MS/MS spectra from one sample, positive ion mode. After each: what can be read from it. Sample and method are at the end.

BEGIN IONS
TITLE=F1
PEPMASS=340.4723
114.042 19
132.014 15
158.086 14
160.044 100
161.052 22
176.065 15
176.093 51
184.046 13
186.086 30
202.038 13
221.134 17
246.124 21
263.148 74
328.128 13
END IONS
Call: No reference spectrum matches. No formula scored well. Observed at 112 s.

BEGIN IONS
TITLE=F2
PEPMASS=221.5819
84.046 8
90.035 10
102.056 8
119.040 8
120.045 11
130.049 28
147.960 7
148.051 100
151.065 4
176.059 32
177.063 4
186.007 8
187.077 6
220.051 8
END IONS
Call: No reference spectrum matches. No formula scored well. Observed at 129 s.

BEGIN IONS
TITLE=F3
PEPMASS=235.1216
100.870 4
107.069 16 C4H11O3+
112.040 11
129.056 29 C6H9O3+
137.964 14
155.066 11
156.072 8
173.083 100 C8H13O4+ loss of C2H6O2
175.900 3
213.947 15
217.048 11
217.109 96 C10H17O5+ loss of H2O
218.102 17
235.125 11
END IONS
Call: Ion C10H19O6+, likely [M+H]+ of C10H18O6; structure open. A better scan would help confirm this. Estimated probability 0.88. Observed at 134 s.
Structure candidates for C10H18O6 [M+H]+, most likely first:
  bis(2-hydroxyethyl) hexanedioate, O=C(CCCCC(=O)OCCO)OCCO (0.21)
  6-[2-(2-hydroxyethoxy)ethoxy]-6-oxohexanoic acid, O=C(O)CCCCC(=O)OCCOCCO (0.11)
  something else (0.68)

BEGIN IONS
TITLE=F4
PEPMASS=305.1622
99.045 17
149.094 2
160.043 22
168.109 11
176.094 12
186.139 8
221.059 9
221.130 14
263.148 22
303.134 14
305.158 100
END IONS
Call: Best ion formula, uncertain: C12H26NaO7+. Another ion of the same compound would help confirm this. Observed at 121 s.

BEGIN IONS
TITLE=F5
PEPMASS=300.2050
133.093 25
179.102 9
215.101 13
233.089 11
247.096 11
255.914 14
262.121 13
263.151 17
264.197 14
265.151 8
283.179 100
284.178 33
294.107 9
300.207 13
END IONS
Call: Best ion formula, uncertain: C12H30NO7+. A better scan would help confirm this. Some main peaks are unassigned, so the spectrum may be mixed. Observed at 124 s.

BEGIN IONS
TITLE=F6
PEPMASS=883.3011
182.084 12 C9H12NO3+
257.105 20
295.093 100
296.099 17
317.931 14
443.155 23
489.870 13
620.852 13
624.002 12
708.289 12
735.560 12
881.078 14
881.770 17
883.296 26 C38H39N14O12+ precursor
END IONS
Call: [2M+H]+ of C19H19N7O6; best candidate, uncertain: folic acid, Nc1nc(=O)c2nc(CNc3ccc(C(=O)NC(CCC(=O)O)C(=O)O)cc3)cnc2[nH]1. Another ion of the same compound would help confirm this. Estimated probability 0.67. Observed at 135 s.

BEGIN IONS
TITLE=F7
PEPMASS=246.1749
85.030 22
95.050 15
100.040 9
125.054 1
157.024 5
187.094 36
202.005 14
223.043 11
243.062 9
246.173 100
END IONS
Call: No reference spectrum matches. No formula scored well. Observed at 111 s.

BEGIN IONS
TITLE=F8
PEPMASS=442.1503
164.936 12
176.055 12
262.917 11
295.091 100 C13H15N2O6+
296.090 32 C13H10N7O2+
313.105 4
361.287 4
385.986 10
410.856 24
420.214 17
END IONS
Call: [M+H]+ of C19H19N7O6; best candidate, uncertain: folic acid, Nc1nc(=O)c2nc(CNc3ccc(C(=O)NC(CCC(=O)O)C(=O)O)cc3)cnc2[nH]1. Likely class: Carboxylic acids and derivatives. Estimated probability 0.62. Observed at 89 s.
Structure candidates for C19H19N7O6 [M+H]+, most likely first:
  folic acid, Nc1nc(=O)c2nc(CNc3ccc(C(=O)NC(CCC(=O)O)C(=O)O)cc3)cnc2[nH]1 (0.62)
  something else (0.38)

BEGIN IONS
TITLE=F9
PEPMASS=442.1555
120.049 16
162.116 10
262.887 7
264.882 16
283.895 12
285.075 15
295.094 100
296.101 30 C11H14N5O5+
310.791 15
313.110 14
328.976 9
351.078 8 C17H11N4O5+ loss of C2H9N3O
414.885 10
420.668 14
END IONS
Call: [M+H]+ of C19H19N7O6; best candidate, uncertain: folic acid, Nc1nc(=O)c2nc(CNc3ccc(C(=O)NC(CCC(=O)O)C(=O)O)cc3)cnc2[nH]1. A better scan would help confirm this. Estimated probability 0.53. Observed at 93 s.
Structure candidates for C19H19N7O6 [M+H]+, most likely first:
  folic acid, Nc1nc(=O)c2nc(CNc3ccc(C(=O)NC(CCC(=O)O)C(=O)O)cc3)cnc2[nH]1 (0.53)
  something else (0.47)

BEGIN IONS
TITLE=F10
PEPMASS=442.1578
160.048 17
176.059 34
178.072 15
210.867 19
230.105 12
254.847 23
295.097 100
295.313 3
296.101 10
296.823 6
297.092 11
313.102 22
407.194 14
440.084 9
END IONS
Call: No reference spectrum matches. No formula scored well. Observed at 91 s.

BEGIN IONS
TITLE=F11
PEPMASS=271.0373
92.051 9
108.046 14 C6H6NO+
109.044 1
116.027 2
156.013 100 C6H6NO2S+
157.017 10
158.008 5 C6H8NS2+
202.109 1
226.020 1
234.077 1
256.216 1
END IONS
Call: [M+H]+ of C9H10N4O2S2, probably sulfamethizole, Cc1nnc(NS(=O)(=O)c2ccc(N)cc2)s1. Estimated probability 0.72. Observed at 137 s.
Structure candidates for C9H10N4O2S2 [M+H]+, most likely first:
  sulfamethizole, Cc1nnc(NS(=O)(=O)c2ccc(N)cc2)s1 (0.72)
  something else (0.28)

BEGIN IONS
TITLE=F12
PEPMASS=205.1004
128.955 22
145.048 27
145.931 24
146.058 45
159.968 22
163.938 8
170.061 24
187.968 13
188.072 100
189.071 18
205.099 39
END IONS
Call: Ion C11H13N2O2+, likely [M+H]+ of C11H12N2O2; structure open. Observed at 90 s.

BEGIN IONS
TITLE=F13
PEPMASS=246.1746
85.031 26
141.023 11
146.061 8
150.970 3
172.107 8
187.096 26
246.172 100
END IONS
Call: Best ion formula, uncertain: C12H24NO4+. A better scan would help confirm this. Observed at 110 s.

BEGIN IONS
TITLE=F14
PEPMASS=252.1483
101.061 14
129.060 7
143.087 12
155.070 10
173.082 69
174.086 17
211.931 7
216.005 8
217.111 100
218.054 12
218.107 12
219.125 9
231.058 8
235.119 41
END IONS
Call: Best ion formula, uncertain: C10H22NO6+. Another ion of the same compound would help confirm this. Observed at 131 s.

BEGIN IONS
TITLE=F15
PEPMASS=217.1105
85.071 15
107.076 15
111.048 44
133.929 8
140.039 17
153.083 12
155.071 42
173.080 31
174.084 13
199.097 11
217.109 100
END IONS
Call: Best ion formula, uncertain: C10H17O5+. A better scan would help confirm this. Observed at 136 s.

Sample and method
Sample origin: Homo sapiens
Instrument: maXis
Preparation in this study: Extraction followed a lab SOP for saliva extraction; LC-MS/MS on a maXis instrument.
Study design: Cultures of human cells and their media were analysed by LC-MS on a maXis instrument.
Method: maXis
Material: cell culture
Project: Human cell cultures
Accession: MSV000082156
